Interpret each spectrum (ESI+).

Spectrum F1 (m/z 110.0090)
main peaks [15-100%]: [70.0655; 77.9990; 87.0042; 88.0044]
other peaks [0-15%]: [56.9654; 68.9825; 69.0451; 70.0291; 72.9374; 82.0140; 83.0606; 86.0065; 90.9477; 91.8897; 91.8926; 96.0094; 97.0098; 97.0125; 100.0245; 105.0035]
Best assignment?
Likely magnesium adduct ion: MgC3H4NO2+. Estimated probability 0.94. It comes off at 330 s.

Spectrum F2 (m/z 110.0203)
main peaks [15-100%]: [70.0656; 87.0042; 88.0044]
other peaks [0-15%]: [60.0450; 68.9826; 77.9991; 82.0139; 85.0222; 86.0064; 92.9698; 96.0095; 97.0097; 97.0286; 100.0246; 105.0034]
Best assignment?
Likely magnesium adduct ion: MgC2H4N3O+. Estimated probability 0.91. It comes off at 342 s.

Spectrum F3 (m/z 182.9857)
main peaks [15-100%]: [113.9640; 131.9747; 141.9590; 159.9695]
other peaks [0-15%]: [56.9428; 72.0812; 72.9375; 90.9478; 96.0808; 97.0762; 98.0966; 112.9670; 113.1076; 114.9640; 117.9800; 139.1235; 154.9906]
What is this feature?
Reads as inorganic or metal-containing ion. Estimated probability 0.80. It comes off at 341 s.

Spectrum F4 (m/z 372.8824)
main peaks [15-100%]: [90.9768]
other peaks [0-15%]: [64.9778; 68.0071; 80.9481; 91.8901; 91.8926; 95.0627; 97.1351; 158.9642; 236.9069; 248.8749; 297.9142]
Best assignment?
Reads as inorganic or metal-containing ion. Estimated probability 0.80. It comes off at 346 s.

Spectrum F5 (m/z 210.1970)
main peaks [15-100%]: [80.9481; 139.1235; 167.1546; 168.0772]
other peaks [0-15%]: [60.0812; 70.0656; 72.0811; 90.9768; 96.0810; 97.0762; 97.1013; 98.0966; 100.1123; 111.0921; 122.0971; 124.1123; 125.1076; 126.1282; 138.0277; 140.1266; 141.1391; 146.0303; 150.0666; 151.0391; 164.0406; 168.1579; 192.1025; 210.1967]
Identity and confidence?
Best ion formula, uncertain: C12H24N3+. Estimated probability 0.58. It comes off at 332 s.
Peak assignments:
  70.0656: C4H8N+
  72.0811: C4H10N+
  96.0810: C6H10N+
  97.0762: C5H9N2+
  98.0966: C6H12N+
  100.1123: C6H14N+
  111.0921: C6H11N2+ (C6H13N lost)
  125.1076: C7H13N2+ (C5H11N lost)
  139.1235: C8H15N2+ (C4H9N lost)
  141.1391: C8H17N2+ (C4H7N lost)
  167.1546: C10H19N2+ (C2H5N lost)
  210.1967: C12H24N3+ precursor

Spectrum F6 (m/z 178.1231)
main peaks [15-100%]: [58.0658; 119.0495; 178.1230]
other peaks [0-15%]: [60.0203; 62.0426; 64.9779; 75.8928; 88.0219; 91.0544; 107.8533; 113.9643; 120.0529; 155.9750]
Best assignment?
The ion is C11H16NO+. This scan alone may not settle the call. Estimated probability 0.98. It comes off at 345 s.
Peak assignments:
  58.0658: C3H8N+
  91.0544: C7H7+ (C4H9NO lost)
  119.0495: C8H7O+ (C3H9N lost)
  178.1230: C11H16NO+ precursor
Chance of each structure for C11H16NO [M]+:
  trimethyl(phenacyl)azanium, C[N+](C)(C)CC(=O)c1ccccc1 (0.30)
  not listed (0.70)

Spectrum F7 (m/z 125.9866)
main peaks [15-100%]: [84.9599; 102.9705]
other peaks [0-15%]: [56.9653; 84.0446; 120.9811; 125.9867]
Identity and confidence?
Likely calcium adduct ion: CaC3H4NO2+. Estimated probability 0.65. It comes off at 340 s.

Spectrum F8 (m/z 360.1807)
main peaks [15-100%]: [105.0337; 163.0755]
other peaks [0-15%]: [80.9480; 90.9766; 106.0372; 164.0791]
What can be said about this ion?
Tentatively Di(propylene glycol) dibenzoate, CC(COCC(C)OC(=O)c1ccccc1)OC(=O)c1ccccc1 (C20H22O5, [M+NH4]+). Estimated probability 0.55. It comes off at 338 s.
Peak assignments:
  105.0337: C7H5O+
  163.0755: C10H11O2+
Chance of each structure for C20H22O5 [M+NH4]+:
  Di(propylene glycol) dibenzoate, CC(COCC(C)OC(=O)c1ccccc1)OC(=O)c1ccccc1 (0.55)
  2-(2-benzoyloxypropoxy)propyl benzoate, CC(COC(=O)c1ccccc1)OCC(C)OC(=O)c1ccccc1 (0.14)
  2-(1-benzoyloxypropan-2-yloxy)propyl benzoate, CC(COC(=O)c1ccccc1)OC(C)COC(=O)c1ccccc1 (0.06)
  3-(3-benzoyloxypropoxy)propyl benzoate, O=C(OCCCOCCCOC(=O)c1ccccc1)c1ccccc1 (0.04)
  not listed (0.21)

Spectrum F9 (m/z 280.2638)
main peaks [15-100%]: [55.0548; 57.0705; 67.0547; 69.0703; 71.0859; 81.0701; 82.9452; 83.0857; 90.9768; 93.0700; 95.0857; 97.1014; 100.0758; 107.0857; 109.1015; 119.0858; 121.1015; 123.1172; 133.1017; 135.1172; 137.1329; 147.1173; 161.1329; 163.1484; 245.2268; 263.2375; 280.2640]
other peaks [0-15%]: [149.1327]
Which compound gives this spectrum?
The ion is C18H34NO+. Likely class: Fatty Acyls. Estimated probability 1.00. It comes off at 339 s.
Peak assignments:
  55.0548: C4H7+
  57.0705: C4H9+
  67.0547: C5H7+
  69.0703: C5H9+
  71.0859: C5H11+
  81.0701: C6H9+
  83.0857: C6H11+
  93.0700: C7H9+
  95.0857: C7H11+
  97.1014: C7H13+
  100.0758: C5H10NO+
  107.0857: C8H11+
  109.1015: C8H13+
  119.0858: C9H11+
  121.1015: C9H13+
  123.1172: C9H15+
  133.1017: C10H13+
  135.1172: C10H15+
  137.1329: C10H17+
  147.1173: C11H15+
  149.1327: C11H17+
  163.1484: C12H19+
  245.2268: C18H29+ (H2O + NH3 lost)
  263.2375: C18H31O+ (NH3 lost)
  280.2640: C18H34NO+ precursor

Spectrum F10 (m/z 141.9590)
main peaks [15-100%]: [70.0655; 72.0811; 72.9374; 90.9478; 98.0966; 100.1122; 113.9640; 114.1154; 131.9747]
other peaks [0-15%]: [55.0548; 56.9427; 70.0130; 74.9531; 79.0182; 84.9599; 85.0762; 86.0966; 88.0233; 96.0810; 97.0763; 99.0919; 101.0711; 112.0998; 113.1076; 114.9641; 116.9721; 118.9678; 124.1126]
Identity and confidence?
Losses from the precursor: CO to 113.9640. It comes off at 341 s.

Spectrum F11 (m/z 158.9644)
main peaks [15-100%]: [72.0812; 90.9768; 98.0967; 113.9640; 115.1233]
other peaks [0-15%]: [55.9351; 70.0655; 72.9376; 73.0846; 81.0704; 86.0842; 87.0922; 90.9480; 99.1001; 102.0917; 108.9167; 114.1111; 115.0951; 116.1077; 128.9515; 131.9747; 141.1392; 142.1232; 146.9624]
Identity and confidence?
Reads as inorganic or metal-containing ion. This scan alone may not settle the call. Estimated probability 0.78. It comes off at 344 s.

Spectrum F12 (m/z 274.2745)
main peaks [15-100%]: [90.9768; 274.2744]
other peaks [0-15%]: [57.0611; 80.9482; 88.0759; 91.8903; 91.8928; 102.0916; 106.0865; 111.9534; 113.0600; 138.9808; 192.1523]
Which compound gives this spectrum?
Best ion formula, uncertain: C16H36NO2+. It comes off at 332 s.

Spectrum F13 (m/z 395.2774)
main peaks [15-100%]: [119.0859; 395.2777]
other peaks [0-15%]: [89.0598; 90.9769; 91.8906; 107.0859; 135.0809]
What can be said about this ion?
C21H40NaO5+; most likely C21H40O5 as [M+Na]+. No structure assigned. Another ion of the same compound would help confirm this. Estimated probability 0.89. It comes off at 339 s.
Peak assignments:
  107.0859: C8H11+
  119.0859: C9H11+
  135.0809: C9H11O+
  395.2777: C21H40NaO5+ precursor

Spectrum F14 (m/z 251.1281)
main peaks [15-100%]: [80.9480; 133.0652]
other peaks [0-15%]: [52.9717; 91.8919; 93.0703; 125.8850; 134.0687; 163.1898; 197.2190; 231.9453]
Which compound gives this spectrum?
C14H19O4+; most likely C14H18O4 as [M+H]+. No structure assigned. Estimated probability 0.88. It comes off at 327 s.
Peak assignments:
  133.0652: C9H9O+
Chance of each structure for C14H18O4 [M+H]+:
  Cinoxate, CCOCCOC(=O)C=Cc1ccc(OC)cc1 (0.49)
  not listed (0.51)

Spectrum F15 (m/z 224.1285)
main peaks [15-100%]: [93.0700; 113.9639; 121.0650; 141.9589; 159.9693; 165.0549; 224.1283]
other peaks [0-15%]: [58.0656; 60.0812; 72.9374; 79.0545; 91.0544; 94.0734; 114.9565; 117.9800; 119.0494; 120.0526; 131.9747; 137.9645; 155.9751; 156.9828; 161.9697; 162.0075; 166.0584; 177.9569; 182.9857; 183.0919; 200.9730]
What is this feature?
The ion is C12H18NO3+. This scan alone may not settle the call. It comes off at 338 s.

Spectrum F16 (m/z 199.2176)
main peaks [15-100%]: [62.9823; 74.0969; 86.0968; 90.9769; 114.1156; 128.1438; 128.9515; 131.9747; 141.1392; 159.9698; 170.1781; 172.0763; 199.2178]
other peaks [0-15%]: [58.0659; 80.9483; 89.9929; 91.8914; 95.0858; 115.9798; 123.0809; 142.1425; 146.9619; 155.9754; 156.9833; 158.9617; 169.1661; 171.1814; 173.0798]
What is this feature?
Tentative formulas, best first: C12H27N2+ (46% of fragment height). Low-mass fragments fit 141.1392 C8H17N2+, 128.1438 C8H18N+, 86.0968 C5H12N+, 74.0969 C4H12N+. It comes off at 329 s.

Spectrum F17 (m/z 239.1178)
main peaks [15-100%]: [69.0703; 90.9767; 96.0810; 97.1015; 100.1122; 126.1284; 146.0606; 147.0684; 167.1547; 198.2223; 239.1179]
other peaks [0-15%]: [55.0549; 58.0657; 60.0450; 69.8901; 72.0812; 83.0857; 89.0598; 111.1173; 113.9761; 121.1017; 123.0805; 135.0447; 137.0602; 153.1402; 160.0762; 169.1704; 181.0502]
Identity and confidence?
Best ion formula, uncertain: C15H15N2O+. The call may need more than this one scan. It comes off at 339 s.

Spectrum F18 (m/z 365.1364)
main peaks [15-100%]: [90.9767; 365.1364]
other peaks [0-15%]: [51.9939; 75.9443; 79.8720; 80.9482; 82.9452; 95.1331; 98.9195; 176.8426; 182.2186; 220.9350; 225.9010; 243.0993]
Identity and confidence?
Best ion formula, uncertain: C20H22NaO5+. Another ion of the same compound would help confirm this. It comes off at 337 s.

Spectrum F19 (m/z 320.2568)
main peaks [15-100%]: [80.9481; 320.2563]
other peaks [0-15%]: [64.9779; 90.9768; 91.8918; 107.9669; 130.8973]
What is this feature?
The ion is C18H35NNaO2+. Another ion of the same compound would help confirm this. It comes off at 334 s.

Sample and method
Source: Homo sapiens
MS platform: Q Exactive
Run details: material: serum
Data set: U19 T1000 Serum Untargeted Metabolomics
